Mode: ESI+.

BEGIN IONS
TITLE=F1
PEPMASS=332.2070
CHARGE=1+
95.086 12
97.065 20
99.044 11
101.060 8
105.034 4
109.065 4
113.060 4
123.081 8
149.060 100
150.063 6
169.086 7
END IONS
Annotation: Likely formula C16H26O6 ([M+NH4]+, ion C16H30NO6+). A better scan would help confirm this. (p = 0.82). Eluted at 4.2 min.
Peak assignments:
95.086 C7H11+
97.065 C6H9O+
99.044 C5H7O2+
101.060 C5H9O2+
105.034 C7H5O+
109.065 C7H9O+
113.060 C6H9O2+
149.060 C9H9O2+ loss of C7H21NO4
169.086 C9H13O3+ loss of C7H17NO3

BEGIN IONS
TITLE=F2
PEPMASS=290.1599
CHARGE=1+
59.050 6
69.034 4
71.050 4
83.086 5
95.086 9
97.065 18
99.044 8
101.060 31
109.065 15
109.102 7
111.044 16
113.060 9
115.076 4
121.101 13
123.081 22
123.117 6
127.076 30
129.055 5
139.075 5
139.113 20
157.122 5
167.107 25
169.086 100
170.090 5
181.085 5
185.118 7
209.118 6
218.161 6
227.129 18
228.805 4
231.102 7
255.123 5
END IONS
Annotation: Likely formula C13H20O6 ([M+NH4]+, ion C13H24NO6+). (p = 0.89). Eluted at 4.2 min.
Peak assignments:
59.050 C3H7O+
69.034 C4H5O+
71.050 C4H7O+
83.086 C6H11+
95.086 C7H11+ loss of C6H13NO6
97.065 C6H9O+ loss of C7H15NO5
99.044 C5H7O2+ loss of C8H17NO4
101.060 C5H9O2+ loss of C8H15NO4
109.065 C7H9O+ loss of C6H15NO5
109.102 C8H13+ loss of C5H11NO6
111.044 C6H7O2+ loss of C7H17NO4
113.060 C6H9O2+ loss of C7H15NO4
115.076 C6H11O2+ loss of C7H13NO4
121.101 C9H13+ loss of C4H11NO6
123.117 C9H15+ loss of C4H9NO6
127.076 C7H11O2+ loss of C6H13NO4
129.055 C6H9O3+ loss of C7H15NO3
139.075 C8H11O2+ loss of C5H13NO4
139.113 C9H15O+ loss of C4H9NO5
157.122 C9H17O2+ loss of C4H7NO4
167.107 C10H15O2+ loss of C3H9NO4
169.086 C9H13O3+ loss of C4H11NO3
181.085 C10H13O3+ loss of C3H11NO3
185.118 C10H17O3+ loss of C3H7NO3
209.118 C12H17O3+ loss of CH7NO3
227.129 C12H19O4+ loss of CH5NO2
255.123 C13H19O5+ loss of H2O + NH3
Chance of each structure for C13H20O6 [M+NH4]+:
6,8-dioxotridecanedioic acid, O=C(O)CCCCC(=O)CC(=O)CCCCC(=O)O 5%
CCC1CC(=O)OC(C)CC(=O)OC(C)CC(=O)O1 3%
CC(C)(CC(=O)CC(=O)CC(C)(C)C(=O)O)C(=O)O (in silico) 3%
something else 89%

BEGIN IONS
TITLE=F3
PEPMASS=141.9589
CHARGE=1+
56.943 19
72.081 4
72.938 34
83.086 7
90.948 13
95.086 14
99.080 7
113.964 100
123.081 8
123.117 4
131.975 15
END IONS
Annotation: Probably not a sample metabolite as such: iron adduct ion, FeC3H4NO2+. (p = 0.97). Eluted at 4.2 min.

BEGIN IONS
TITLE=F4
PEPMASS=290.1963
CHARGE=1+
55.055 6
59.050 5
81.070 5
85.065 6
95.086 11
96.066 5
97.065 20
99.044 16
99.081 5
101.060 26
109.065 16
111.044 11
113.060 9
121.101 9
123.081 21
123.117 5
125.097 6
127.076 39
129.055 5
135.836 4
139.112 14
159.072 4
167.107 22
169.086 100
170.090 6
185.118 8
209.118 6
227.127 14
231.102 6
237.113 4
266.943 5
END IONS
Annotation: Likely formula C14H24O5 ([M+NH4]+, ion C14H28NO5+). (p = 0.90). Eluted at 4.2 min.
Peak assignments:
55.055 C4H7+
59.050 C3H7O+
81.070 C6H9+
85.065 C5H9O+
95.086 C7H11+ loss of C7H17NO5
97.065 C6H9O+ loss of C8H19NO4
99.044 C5H7O2+ loss of C9H21NO3
99.081 C6H11O+ loss of C8H17NO4
101.060 C5H9O2+ loss of C9H19NO3
109.065 C7H9O+ loss of C7H19NO4
111.044 C6H7O2+ loss of C8H21NO3
113.060 C6H9O2+ loss of C8H19NO3
121.101 C9H13+ loss of C5H15NO5
123.117 C9H15+ loss of C5H13NO5
125.097 C8H13O+ loss of C6H15NO4
127.076 C7H11O2+ loss of C7H17NO3
129.055 C6H9O3+ loss of C8H19NO2
139.112 C9H15O+ loss of C5H13NO4
185.118 C10H17O3+ loss of C4H11NO2
209.118 C12H17O3+ loss of C2H11NO2

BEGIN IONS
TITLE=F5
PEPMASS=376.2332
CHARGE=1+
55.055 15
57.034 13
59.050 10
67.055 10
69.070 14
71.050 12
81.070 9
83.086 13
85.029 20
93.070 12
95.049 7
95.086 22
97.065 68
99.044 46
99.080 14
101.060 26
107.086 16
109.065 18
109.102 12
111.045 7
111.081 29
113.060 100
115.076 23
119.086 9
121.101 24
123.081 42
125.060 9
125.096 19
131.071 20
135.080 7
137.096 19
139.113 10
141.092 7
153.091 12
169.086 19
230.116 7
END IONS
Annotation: Tentative composition C18H34NO7+. (p = 0.81). Eluted at 4.2 min.
Peak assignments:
55.055 C4H7+
57.034 C3H5O+
59.050 C3H7O+
67.055 C5H7+
69.070 C5H9+
71.050 C4H7O+
81.070 C6H9+
83.086 C6H11+
85.029 C4H5O2+
93.070 C7H9+
95.049 C6H7O+
95.086 C7H11+
97.065 C6H9O+
99.044 C5H7O2+
99.080 C6H11O+
101.060 C5H9O2+
107.086 C8H11+
109.065 C7H9O+
109.102 C8H13+
111.045 C6H7O2+
111.081 C7H11O+
113.060 C6H9O2+
115.076 C6H11O2+
119.086 C9H11+
121.101 C9H13+
125.060 C7H9O2+
125.096 C8H13O+
131.071 C6H11O3+
135.080 C9H11O+
137.096 C9H13O+
141.092 C8H13O2+
153.091 C9H13O2+
169.086 C9H13O3+

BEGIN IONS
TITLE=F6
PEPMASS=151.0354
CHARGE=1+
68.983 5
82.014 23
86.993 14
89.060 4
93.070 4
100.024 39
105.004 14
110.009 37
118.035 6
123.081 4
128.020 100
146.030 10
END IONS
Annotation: Probably not a sample metabolite as such: magnesium adduct ion, MgC5H7N2O2+. (p = 0.79). Eluted at 4.3 min.

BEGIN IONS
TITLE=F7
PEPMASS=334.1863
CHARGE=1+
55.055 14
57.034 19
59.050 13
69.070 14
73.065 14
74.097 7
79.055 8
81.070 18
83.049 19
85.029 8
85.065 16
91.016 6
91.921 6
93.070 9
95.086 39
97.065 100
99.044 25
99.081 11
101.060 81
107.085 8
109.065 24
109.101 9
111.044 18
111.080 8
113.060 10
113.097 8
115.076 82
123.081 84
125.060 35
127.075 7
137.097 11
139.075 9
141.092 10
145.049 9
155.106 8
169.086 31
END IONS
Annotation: Likely formula C15H24O7 ([M+NH4]+, ion C15H28NO7+). (p = 0.89). Eluted at 4.3 min.
Peak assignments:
55.055 C4H7+
57.034 C3H5O+
59.050 C3H7O+
69.070 C5H9+
73.065 C4H9O+
79.055 C6H7+
81.070 C6H9+
83.049 C5H7O+
85.029 C4H5O2+
85.065 C5H9O+
93.070 C7H9+
95.086 C7H11+
97.065 C6H9O+
99.044 C5H7O2+
99.081 C6H11O+
101.060 C5H9O2+
107.085 C8H11+
109.065 C7H9O+
109.101 C8H13+
111.044 C6H7O2+
111.080 C7H11O+
113.060 C6H9O2+
113.097 C7H13O+
115.076 C6H11O2+
125.060 C7H9O2+
127.075 C7H11O2+
137.097 C9H13O+ loss of C6H15NO6
139.075 C8H11O2+ loss of C7H17NO5
141.092 C8H13O2+ loss of C7H15NO5
145.049 C6H9O4+ loss of C9H19NO3
155.106 C9H15O2+ loss of C6H13NO5
169.086 C9H13O3+ loss of C6H15NO4

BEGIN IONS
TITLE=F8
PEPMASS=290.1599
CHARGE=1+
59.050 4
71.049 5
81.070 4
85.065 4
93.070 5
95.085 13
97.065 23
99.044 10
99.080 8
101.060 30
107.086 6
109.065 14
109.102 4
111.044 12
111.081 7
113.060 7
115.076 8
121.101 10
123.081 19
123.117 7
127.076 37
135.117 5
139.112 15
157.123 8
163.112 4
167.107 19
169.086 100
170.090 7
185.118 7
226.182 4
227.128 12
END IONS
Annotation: Likely formula C13H20O6 ([M+NH4]+, ion C13H24NO6+). (p = 0.88). Eluted at 4.3 min.
Peak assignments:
59.050 C3H7O+
71.049 C4H7O+
81.070 C6H9+
85.065 C5H9O+
93.070 C7H9+ loss of C6H15NO6
95.085 C7H11+ loss of C6H13NO6
97.065 C6H9O+ loss of C7H15NO5
99.044 C5H7O2+ loss of C8H17NO4
99.080 C6H11O+ loss of C7H13NO5
101.060 C5H9O2+ loss of C8H15NO4
107.086 C8H11+ loss of C5H13NO6
109.065 C7H9O+ loss of C6H15NO5
109.102 C8H13+ loss of C5H11NO6
111.044 C6H7O2+ loss of C7H17NO4
111.081 C7H11O+ loss of C6H13NO5
113.060 C6H9O2+ loss of C7H15NO4
115.076 C6H11O2+ loss of C7H13NO4
121.101 C9H13+ loss of C4H11NO6
123.117 C9H15+ loss of C4H9NO6
127.076 C7H11O2+ loss of C6H13NO4
135.117 C10H15+ loss of C3H9NO6
139.112 C9H15O+ loss of C4H9NO5
157.123 C9H17O2+ loss of C4H7NO4
163.112 C11H15O+ loss of C2H9NO5
167.107 C10H15O2+ loss of C3H9NO4
169.086 C9H13O3+ loss of C4H11NO3
185.118 C10H17O3+ loss of C3H7NO3
227.128 C12H19O4+ loss of CH5NO2
Chance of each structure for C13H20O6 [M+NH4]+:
6,8-dioxotridecanedioic acid, O=C(O)CCCCC(=O)CC(=O)CCCCC(=O)O 5%
CCC1CC(=O)OC(C)CC(=O)OC(C)CC(=O)O1 3%
CC(C)(CC(=O)CC(=O)CC(C)(C)C(=O)O)C(=O)O (in silico) 3%
something else 89%

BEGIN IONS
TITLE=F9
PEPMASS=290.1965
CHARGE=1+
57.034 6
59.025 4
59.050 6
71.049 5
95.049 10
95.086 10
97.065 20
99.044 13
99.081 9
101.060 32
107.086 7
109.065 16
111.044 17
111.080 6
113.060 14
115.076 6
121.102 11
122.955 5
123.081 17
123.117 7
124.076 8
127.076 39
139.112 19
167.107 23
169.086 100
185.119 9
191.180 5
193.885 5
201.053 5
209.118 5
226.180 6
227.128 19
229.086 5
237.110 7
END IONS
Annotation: Likely formula C14H24O5 ([M+NH4]+, ion C14H28NO5+). (p = 0.90). Eluted at 4.3 min.
Peak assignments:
57.034 C3H5O+
59.050 C3H7O+
71.049 C4H7O+
95.049 C6H7O+ loss of C8H21NO4
95.086 C7H11+ loss of C7H17NO5
97.065 C6H9O+ loss of C8H19NO4
99.044 C5H7O2+ loss of C9H21NO3
99.081 C6H11O+ loss of C8H17NO4
101.060 C5H9O2+ loss of C9H19NO3
107.086 C8H11+ loss of C6H17NO5
109.065 C7H9O+ loss of C7H19NO4
111.044 C6H7O2+ loss of C8H21NO3
111.080 C7H11O+ loss of C7H17NO4
113.060 C6H9O2+ loss of C8H19NO3
115.076 C6H11O2+ loss of C8H17NO3
121.102 C9H13+ loss of C5H15NO5
123.117 C9H15+ loss of C5H13NO5
127.076 C7H11O2+ loss of C7H17NO3
139.112 C9H15O+ loss of C5H13NO4
185.119 C10H17O3+ loss of C4H11NO2
209.118 C12H17O3+ loss of C2H11NO2
226.180 C13H24NO2+ loss of CH2O2 + H2O
227.128 C12H19O4+ loss of C2H9NO

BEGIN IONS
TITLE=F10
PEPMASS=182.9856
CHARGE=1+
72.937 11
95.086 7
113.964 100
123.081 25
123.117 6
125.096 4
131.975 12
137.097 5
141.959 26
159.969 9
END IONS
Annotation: Likely inorganic or metal-containing ion. (p = 0.80). Eluted at 4.3 min.

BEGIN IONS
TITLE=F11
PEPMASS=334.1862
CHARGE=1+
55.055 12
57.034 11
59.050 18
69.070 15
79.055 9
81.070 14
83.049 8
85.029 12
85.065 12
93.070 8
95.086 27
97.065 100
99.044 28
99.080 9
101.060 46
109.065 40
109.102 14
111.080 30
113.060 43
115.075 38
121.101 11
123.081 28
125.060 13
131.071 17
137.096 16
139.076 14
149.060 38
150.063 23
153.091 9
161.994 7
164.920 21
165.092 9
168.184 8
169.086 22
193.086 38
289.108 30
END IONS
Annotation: Likely formula C15H24O7 ([M+NH4]+, ion C15H28NO7+). (p = 0.87). Eluted at 4.4 min.
Peak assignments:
55.055 C4H7+
57.034 C3H5O+
59.050 C3H7O+
69.070 C5H9+
79.055 C6H7+
81.070 C6H9+
83.049 C5H7O+
85.029 C4H5O2+
85.065 C5H9O+
93.070 C7H9+
95.086 C7H11+
97.065 C6H9O+
99.044 C5H7O2+
99.080 C6H11O+
101.060 C5H9O2+
109.065 C7H9O+
109.102 C8H13+
111.080 C7H11O+
113.060 C6H9O2+
115.075 C6H11O2+
121.101 C9H13+
125.060 C7H9O2+
131.071 C6H11O3+
137.096 C9H13O+ loss of C6H15NO6
139.076 C8H11O2+ loss of C7H17NO5
149.060 C9H9O2+ loss of C6H19NO5
153.091 C9H13O2+ loss of C6H15NO5
165.092 C10H13O2+ loss of C5H15NO5
169.086 C9H13O3+ loss of C6H15NO4
Chance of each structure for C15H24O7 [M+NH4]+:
CC1(C)OCC(C2OC(C)(C)OC2C2OC(C)(C)OC2=O)O1 11%
something else 89%

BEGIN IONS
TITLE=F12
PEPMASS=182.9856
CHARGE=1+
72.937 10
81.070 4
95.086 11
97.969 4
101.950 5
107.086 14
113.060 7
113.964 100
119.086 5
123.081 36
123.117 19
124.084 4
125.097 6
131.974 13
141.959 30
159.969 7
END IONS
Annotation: Probably not a sample metabolite as such: iron adduct ion, FeC5H7N2O2+. (p = 0.75). Eluted at 4.4 min.

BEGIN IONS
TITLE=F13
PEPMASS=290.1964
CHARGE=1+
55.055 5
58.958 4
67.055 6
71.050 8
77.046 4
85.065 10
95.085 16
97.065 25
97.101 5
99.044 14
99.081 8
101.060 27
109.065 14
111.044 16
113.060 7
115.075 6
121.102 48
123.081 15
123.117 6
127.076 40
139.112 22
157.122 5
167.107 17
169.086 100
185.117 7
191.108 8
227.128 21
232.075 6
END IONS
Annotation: Likely formula C14H24O5 ([M+NH4]+, ion C14H28NO5+). (p = 0.90). Eluted at 4.4 min.
Peak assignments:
55.055 C4H7+
67.055 C5H7+
71.050 C4H7O+
85.065 C5H9O+
95.085 C7H11+ loss of C7H17NO5
97.065 C6H9O+ loss of C8H19NO4
97.101 C7H13+ loss of C7H15NO5
99.044 C5H7O2+ loss of C9H21NO3
99.081 C6H11O+ loss of C8H17NO4
101.060 C5H9O2+ loss of C9H19NO3
109.065 C7H9O+ loss of C7H19NO4
111.044 C6H7O2+ loss of C8H21NO3
113.060 C6H9O2+ loss of C8H19NO3
115.075 C6H11O2+ loss of C8H17NO3
121.102 C9H13+ loss of C5H15NO5
123.117 C9H15+ loss of C5H13NO5
127.076 C7H11O2+ loss of C7H17NO3
139.112 C9H15O+ loss of C5H13NO4
157.122 C9H17O2+ loss of C5H11NO3
191.108 C12H15O2+ loss of C2H13NO3
227.128 C12H19O4+ loss of C2H9NO

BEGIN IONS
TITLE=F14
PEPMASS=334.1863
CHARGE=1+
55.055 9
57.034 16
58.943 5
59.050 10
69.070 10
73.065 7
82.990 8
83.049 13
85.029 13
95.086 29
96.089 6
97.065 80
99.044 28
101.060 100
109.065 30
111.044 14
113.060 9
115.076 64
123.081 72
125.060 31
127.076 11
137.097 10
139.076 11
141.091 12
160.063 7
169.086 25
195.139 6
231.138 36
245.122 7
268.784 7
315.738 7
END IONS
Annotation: Likely formula C15H24O7 ([M+NH4]+, ion C15H28NO7+). (p = 0.85). Eluted at 4.5 min.
Peak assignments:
55.055 C4H7+
57.034 C3H5O+
59.050 C3H7O+
69.070 C5H9+
73.065 C4H9O+
83.049 C5H7O+
85.029 C4H5O2+
95.086 C7H11+
97.065 C6H9O+
99.044 C5H7O2+
101.060 C5H9O2+
109.065 C7H9O+
111.044 C6H7O2+
113.060 C6H9O2+
115.076 C6H11O2+
125.060 C7H9O2+
127.076 C7H11O2+
137.097 C9H13O+ loss of C6H15NO6
139.076 C8H11O2+ loss of C7H17NO5
141.091 C8H13O2+ loss of C7H15NO5
169.086 C9H13O3+ loss of C6H15NO4
195.139 C12H19O2+ loss of C3H9NO5

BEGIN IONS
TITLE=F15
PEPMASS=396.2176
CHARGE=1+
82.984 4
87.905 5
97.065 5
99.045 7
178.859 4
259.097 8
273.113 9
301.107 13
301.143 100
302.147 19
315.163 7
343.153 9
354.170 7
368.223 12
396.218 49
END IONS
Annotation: Ranked ion formulas (unconfirmed): C24H30NO4+ (60% of fragment height). Under C24H30NO4+: main product ions: 368.223 C23H30NO3+, 354.170 C21H24NO4+, 301.143 C18H21O4+, 273.113 C16H17O4+, 259.097 C15H15O4+, 99.045 C5H7O2+, 97.065 C6H9O+. Precursor loses CO to 368.223. Eluted at 4.5 min.

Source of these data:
Source: Homo sapiens
Mass spectrometer: Q Exactive
This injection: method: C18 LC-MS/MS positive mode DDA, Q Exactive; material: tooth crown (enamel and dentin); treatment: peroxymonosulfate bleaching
Project: phase 3 300 human teeth samples
Keywords: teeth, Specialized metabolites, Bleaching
